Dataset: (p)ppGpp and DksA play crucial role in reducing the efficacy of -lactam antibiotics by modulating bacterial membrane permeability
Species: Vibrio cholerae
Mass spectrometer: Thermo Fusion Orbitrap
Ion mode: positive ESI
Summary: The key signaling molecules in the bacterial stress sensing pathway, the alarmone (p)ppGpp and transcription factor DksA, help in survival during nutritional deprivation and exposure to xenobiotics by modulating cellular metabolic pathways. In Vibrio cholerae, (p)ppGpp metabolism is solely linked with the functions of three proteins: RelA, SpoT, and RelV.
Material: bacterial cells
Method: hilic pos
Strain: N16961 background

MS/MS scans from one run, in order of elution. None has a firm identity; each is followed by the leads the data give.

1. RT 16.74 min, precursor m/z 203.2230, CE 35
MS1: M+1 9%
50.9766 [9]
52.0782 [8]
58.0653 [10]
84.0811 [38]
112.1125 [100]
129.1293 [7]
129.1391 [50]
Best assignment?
Main product ions: 129.1391 C7H17N2+, 84.0811 C5H10N+. [M+H]+ of C10H26N4: Spermine, NCCCNCCCCNCCCN. Some main peaks are unassigned, so the spectrum may be mixed.

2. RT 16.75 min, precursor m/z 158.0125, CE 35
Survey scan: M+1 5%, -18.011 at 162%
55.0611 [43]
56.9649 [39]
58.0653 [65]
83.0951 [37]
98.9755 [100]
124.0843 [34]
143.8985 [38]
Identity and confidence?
Likely inorganic or metal-containing ion. This scan alone may not settle the call.

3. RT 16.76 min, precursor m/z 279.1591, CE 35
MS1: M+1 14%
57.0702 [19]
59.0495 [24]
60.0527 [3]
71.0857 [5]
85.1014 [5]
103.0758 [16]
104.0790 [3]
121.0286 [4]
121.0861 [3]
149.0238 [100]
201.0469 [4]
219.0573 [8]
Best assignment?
Peaks explained: 149.0238 C8H5O3+, 59.0495 C3H7O+. Ion C16H23O4+, likely [M+H]+ of C16H22O4; structure open.
Chance of each structure for C16H22O4 [M+H]+: 0.30 Dibutyl phthalate, CCCCOC(=O)c1ccccc1C(=O)OCCCC | 0.07 Octyl hydrogen phthalate, CCCCCCCCOC(=O)c1ccccc1C(=O)O | 0.06 Diisobutyl phthalate, CC(C)COC(=O)c1ccccc1C(=O)OCC(C)C | 0.57 something else

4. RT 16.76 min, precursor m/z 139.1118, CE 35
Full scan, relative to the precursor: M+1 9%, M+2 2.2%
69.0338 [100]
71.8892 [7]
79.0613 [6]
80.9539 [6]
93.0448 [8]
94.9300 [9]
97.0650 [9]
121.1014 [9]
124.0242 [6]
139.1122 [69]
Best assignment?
Main product ions: 121.1014 C9H13+, 97.0650 C6H9O+, 69.0338 C4H5O+. Tentatively Isophorone, CC1=CC(=O)CC(C)(C)C1 (C9H14O, [M+H]+).
Chance of each structure for C9H14O [M+H]+: 0.52 Isophorone, CC1=CC(=O)CC(C)(C)C1 | 0.07 3,4,5-trimethylcyclohex-2-en-1-one, CC1=CC(=O)CC(C)C1C | 0.05 4-ethyl-3,4-dimethylcyclopent-2-en-1-one, CCC1(C)CC(=O)C=C1C | 0.03 5-ethyl-3-methylcyclohex-2-en-1-one, CCC1CC(=O)C=C(C)C1 | 0.33 something else

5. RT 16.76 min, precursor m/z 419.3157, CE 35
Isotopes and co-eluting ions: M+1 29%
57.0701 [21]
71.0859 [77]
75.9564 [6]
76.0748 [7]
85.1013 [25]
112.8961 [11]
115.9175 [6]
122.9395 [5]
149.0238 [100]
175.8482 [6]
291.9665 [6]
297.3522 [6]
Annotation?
Ranked ion formulas (unconfirmed): C26H43O4+ (score 0.87, explains 58%). Top candidate: [M+H]+ of C26H42O4. Assuming C26H43O4+: assigned ions: 149.0238 C8H5O3+, 85.1013 C6H13+, 71.0859 C5H11+.

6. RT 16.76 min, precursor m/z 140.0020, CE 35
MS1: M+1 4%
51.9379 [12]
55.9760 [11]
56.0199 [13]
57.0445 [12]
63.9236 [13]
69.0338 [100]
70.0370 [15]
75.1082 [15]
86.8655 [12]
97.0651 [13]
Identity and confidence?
No annotation.

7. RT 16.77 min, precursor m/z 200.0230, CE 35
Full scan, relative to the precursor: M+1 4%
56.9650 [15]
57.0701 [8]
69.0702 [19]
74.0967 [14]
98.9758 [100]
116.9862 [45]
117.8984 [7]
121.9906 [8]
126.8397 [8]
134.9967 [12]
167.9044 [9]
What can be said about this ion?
Likely inorganic or metal-containing ion.

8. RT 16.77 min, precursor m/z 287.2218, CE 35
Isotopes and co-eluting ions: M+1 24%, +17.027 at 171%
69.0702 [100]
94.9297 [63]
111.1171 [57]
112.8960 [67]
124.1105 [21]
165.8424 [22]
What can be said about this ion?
Fragments: 111.1171 C8H15+, 69.0702 C5H9+. Likely 2,2,4-Trimethyl-1,3-pentadienol diisobutyrate, CC(C)C(=O)OCC(C)(C)C(OC(=O)C(C)C)C(C)C (C16H30O4, [M+H]+). Some main peaks are unassigned, so the spectrum may be mixed.
